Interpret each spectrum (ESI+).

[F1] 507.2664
57.070 10 C4H9+
71.086 5 C5H11+
83.086 10 C6H11+
85.101 4 C6H13+
88.039 100
95.085 12 C7H11+
155.010 26
176.992 14 C3H7NaO5P+
195.002 97 C3H9NaO6P+
228.979 5
265.252 5 C18H33O+
313.272 40 C19H37O3+ loss of C3H8NaO6P
365.303 9 C21H42NaO3+ loss of CH3O6P
Assignment: Ion formula probably C22H45NaO9P+. Elutes at 6.4 min.

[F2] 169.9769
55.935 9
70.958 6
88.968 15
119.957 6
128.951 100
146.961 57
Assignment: Likely inorganic or metal-containing ion. Elutes at 6.4 min.

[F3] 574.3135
60.045 19 C2H6NO+
67.055 26 C5H7+
79.054 11 C6H7+
81.070 29 C6H9+
88.039 100 C3H6NO2+
91.054 20 C7H7+
93.070 23 C7H9+
95.085 25 C7H11+
98.984 38 H4O4P+
105.070 11 C8H9+
106.050 86 C3H8NO3+
107.085 10 C8H11+
109.101 6 C8H13+
119.085 10 C9H11+
121.101 8 C9H13+
131.085 17 C10H11+
133.101 10 C10H13+
145.101 7 C11H13+
155.010 9 C3H8O5P+
159.118 7 C12H15+
173.021 19 C3H10O6P+
184.073 7 C5H15NO4P+
284.735 6
315.268 20 C22H35O+
337.082 6
389.304 64 C25H41O3+ loss of C3H8NO6P
402.298 7 C25H40NO3+ loss of C3H9O6P
513.230 9
Assignment: Tentatively the lipid LPS 22:4 (C28H48NO9P, [M+H]+). Elutes at 6.5 min.

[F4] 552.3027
67.054 8 C5H7+
69.070 9 C5H9+
71.086 6 C5H11+
79.054 8 C6H7+
81.070 10 C6H9+
83.086 6 C6H11+
91.054 5 C7H7+
95.086 5 C7H11+
120.966 37
145.998 9 C2H6NNaO3P+
176.992 11 C3H7NaO5P+
195.003 26 C3H9NaO6P+
326.984 7
411.310 9
477.241 7
483.240 6
491.250 35
509.263 100 C25H43NaO7P+ loss of C2H5N
510.268 9
538.241 6
552.307 9 C27H48NNaO7P+ precursor
Assignment: Tentatively the lipid LPE 22:4 (C27H48NO7P, [M+Na]+). Elutes at 6.5 min.

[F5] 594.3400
67.055 5 C5H7+
83.049 5 C5H7O+
86.096 17 C5H12N+
98.984 5 H4O4P+
104.107 35 C5H14NO+
111.044 18 C6H7O2+
129.055 7 C6H9O3+
139.038 9 C7H7O3+
146.981 7
155.010 9 C3H8O5P+
157.049 20 C7H9O4+
184.073 100 C5H15NO4P+
231.086 27 C10H15O6+
266.283 11 C18H36N+
364.262 15
Assignment: Ion formula probably C28H53NO10P+. Elutes at 6.5 min.

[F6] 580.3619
67.055 6 C5H7+
69.070 11 C5H9+
81.070 14 C6H9+
83.085 10 C6H11+
86.096 11 C5H12N+
95.085 13 C7H11+
97.101 8 C7H13+
101.023 14 C4H5O3+
104.107 6 C5H14NO+
109.101 8 C8H13+
121.101 8 C9H13+
142.026 29 C2H9NO4P+
155.010 11 C3H8O5P+
175.060 16 C7H11O5+
184.073 100 C5H15NO4P+
186.112 9 C9H16NO3+
217.070 7 C9H13O6+
339.288 23 C21H39O3+
439.303 55 C25H43O6+ loss of C3H12NO3P
440.307 7
Assignment: Ion formula probably C28H55NO9P+. This scan alone may not settle the call. Elutes at 6.5 min.

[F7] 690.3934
57.070 4 C4H9+
71.086 5 C5H11+
81.033 4 C5H5O+
85.101 5 C6H13+
86.096 100 C5H12N+
95.085 5 C7H11+
146.982 19 C2H5NaO4P+
184.073 82
195.063 14 C8H12NaO4+
313.272 23 C19H37O3+
507.329 57 C27H48NaO7+ loss of C5H14NO4P
508.334 5
631.320 26 C29H53NaO11P+ loss of C3H9N
632.323 6
690.393 4 C32H62NNaO11P+ precursor
Assignment: Tentatively the lipid PC 24:1;O3 (C32H62NO11P, [M+Na]+). Elutes at 6.5 min.

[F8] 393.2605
57.070 13 C4H9+
69.070 4 C5H9+
70.977 3
71.086 5 C5H11+
81.070 3 C6H9+
85.101 6 C6H13+
87.004 3
95.085 16 C7H11+
98.984 17
99.081 2
155.010 46
183.041 5
336.922 2
393.261 100 C21H38NaO5+ precursor
Assignment: Ion formula probably C21H38NaO5+. This ion alone may not settle the call. Elutes at 6.5 min.

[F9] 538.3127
57.034 7 C3H5O+
84.081 8 C5H10N+
101.023 18 C4H5O3+
175.060 25 C7H11O5+
266.284 77 C18H36N+
267.286 7
364.261 100 C18H39NO4P+ loss of C7H10O5
365.264 9
Assignment: Tentatively the lipid PE O-20:2;O2 (C25H48NO9P, [M+H]+). Elutes at 6.5 min.

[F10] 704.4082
57.070 5 C4H9+
71.073 6
81.070 9 C6H9+
86.096 100 C5H12N+
124.999 4
137.059 14 C8H9O2+
146.981 22 C2H5NaO4P+
184.073 56
209.079 15 C9H14NaO4+
313.273 29 C19H37O3+
521.344 90 C28H50NaO7+ loss of C5H14NO4P
522.346 11
645.338 27 C30H55NaO11P+ loss of C3H9N
Assignment: Tentatively the lipid PC 25:1;O3 (C33H64NO11P, [M+Na]+). Elutes at 6.5 min.

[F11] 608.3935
86.096 13 C5H12N+
125.000 4 C2H6O4P+
125.059 6 C7H9O2+
184.073 100 C5H15NO4P+
245.102 11 C11H17O6+
Assignment: Tentatively the lipid PC 22:1;O (C30H58NO9P, [M+H]+). This scan alone may not settle the call. Elutes at 6.5 min.

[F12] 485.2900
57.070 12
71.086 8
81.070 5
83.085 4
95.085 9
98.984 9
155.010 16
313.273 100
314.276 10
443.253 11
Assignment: Fragments with one fitting formula: 95.085 C7H11+, 71.086 C5H11+, 57.070 C4H9+. Elutes at 6.5 min.

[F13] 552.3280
57.034 8 C3H5O+
57.070 4 C4H9+
67.054 4 C5H7+
69.070 4 C5H9+
71.049 5 C4H7O+
81.070 5 C6H9+
83.086 6 C6H11+
84.081 6 C5H10N+
87.044 36 C4H7O2+
95.085 5 C7H11+
99.044 5 C5H7O2+
115.039 51 C5H7O3+
171.065 6 C8H11O4+
189.075 89 C8H13O5+
266.284 62 C18H36N+
267.287 5
364.261 100 C18H39NO4P+ loss of C8H12O5
365.264 9
411.311 12 C24H43O5+ loss of C2H8NO4P
Assignment: Ion formula probably C26H51NO9P+. Elutes at 6.5 min.

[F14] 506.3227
57.070 14 C4H9+
62.060 39 C2H8NO+
67.054 25 C5H7+
69.070 16 C5H9+
71.086 8 C5H11+
81.070 26 C6H9+
83.085 12 C6H11+
85.101 5 C6H13+
86.096 23 C5H12N+
88.039 35 C3H6NO2+
93.070 7 C7H9+
95.085 26 C7H11+
98.984 5 H4O4P+
104.107 31 C5H14NO+
107.086 5 C8H11+
109.101 19 C8H13+
121.101 7 C9H13+
125.000 15 C2H6O4P+
135.117 8 C10H15+
155.010 16 C3H8O5P+
176.992 35
181.026 5 C5H10O5P+
184.073 14 C5H15NO4P+
195.003 100
313.272 52
334.310 15 C22H40NO+ loss of C3H9O6P
365.305 84 C23H41O3+ loss of C2H8NO4P
366.308 7
Assignment: The ion is C25H49NO7P+. Class: Glycerophospholipids. Elutes at 6.5 min.

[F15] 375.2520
55.018 15 C3H3O+
57.034 10 C3H5O+
73.029 7 C3H5O2+
129.054 100 C6H9O3+
375.252 14 C23H35O4+ precursor
Assignment: Ion formula probably C23H35O4+. This scan alone may not settle the call. Elutes at 6.5 min.

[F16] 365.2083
57.070 2 C4H9+
67.054 2 C5H7+
81.070 4 C6H9+
107.896 2
126.022 4
191.143 14 C13H19O+ loss of C9H11NaO2
266.283 3
313.292 2
365.208 100 C22H30NaO3+ precursor
Assignment: Ion formula probably C22H30NaO3+. This scan alone may not settle the call. Elutes at 6.6 min.
Candidates for C22H30O3 [M+Na]+, with the chance of each: megestrol, CC(=O)C1(O)CCC2C3C=C(C)C4=CC(=O)CCC4(C)C3CCC21C: 10%; other: 90%

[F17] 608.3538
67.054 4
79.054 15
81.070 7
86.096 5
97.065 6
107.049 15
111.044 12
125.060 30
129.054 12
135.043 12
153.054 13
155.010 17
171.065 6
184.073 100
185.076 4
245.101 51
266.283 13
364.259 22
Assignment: Ranked ion formulas (unconfirmed): C29H55NO10P+, score 0.77; C34H51NNaO7+, score 0.12. Top candidate: [M+H]+ of C29H54NO10P. If C29H55NO10P+: assigned ions: 364.259 C18H39NO4P+, 266.283 C18H36N+, 245.101 C11H17O6+, 184.073 C5H15NO4P+, 171.065 C8H11O4+, 155.010 C3H8O5P+, 153.054 C8H9O3+, 135.043 C8H7O2+, 129.054 C6H9O3+, 125.060 C7H9O2+, 111.044 C6H7O2+, 107.049 C7H7O+, 97.065 C6H9O+, 86.096 C5H12N+, 81.070 C6H9+, 79.054 C6H7+, 67.054 C5H7+. Elutes at 6.6 min.

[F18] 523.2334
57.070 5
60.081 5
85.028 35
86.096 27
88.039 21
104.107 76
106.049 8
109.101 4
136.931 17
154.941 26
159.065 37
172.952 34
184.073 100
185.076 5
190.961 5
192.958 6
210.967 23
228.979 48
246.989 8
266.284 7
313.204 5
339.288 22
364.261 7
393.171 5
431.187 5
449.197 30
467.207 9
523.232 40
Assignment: Fragments with one fitting formula: 159.065 C7H11O4+, 106.049 C3H8NO3+, 104.107 C5H14NO+, 88.039 C3H6NO2+, 86.096 C5H12N+, 85.028 C4H5O2+, 60.081 C3H10N+. Elutes at 6.6 min.

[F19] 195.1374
58.066 10
67.054 20 C5H7+ loss of C7H12O2
69.070 5 C5H9+ loss of C7H10O2
71.952 8
72.937 12
79.054 15 C6H7+ loss of C6H12O2
81.033 9 C5H5O+ loss of C7H14O
81.070 41 C6H9+ loss of C6H10O2
83.049 6 C5H7O+ loss of C7H12O
91.054 8 C7H7+ loss of C5H12O2
93.070 26 C7H9+ loss of C5H10O2
95.085 16 C7H11+ loss of C5H8O2
97.065 7 C6H9O+ loss of C6H10O
107.085 15 C8H11+ loss of C4H8O2
113.963 100
121.064 8 C8H9O+ loss of C4H10O
121.101 6 C9H13+ loss of C3H6O2
131.085 6 C10H11+ loss of C2H8O2
131.974 37
133.101 10 C10H13+ loss of C2H6O2
135.044 30
135.117 25 C10H15+ loss of C2H4O2
136.047 8
148.976 8
149.132 13 C11H17+ loss of CH2O2
159.117 10 C12H15+ loss of 2 H2O
177.127 11 C12H17O+ loss of H2O
195.138 20 C12H19O2+ precursor
Assignment: Likely formula C12H18O2 ([M+H]+, ion C12H19O2+). Elutes at 6.6 min.

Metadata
Source: Mus musculus
MS platform: Q Exactive
Preparation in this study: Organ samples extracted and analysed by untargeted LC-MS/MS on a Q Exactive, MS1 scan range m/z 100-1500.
This injection: sex: female
Dataset: ABX 3D Mouse Plates 22-28
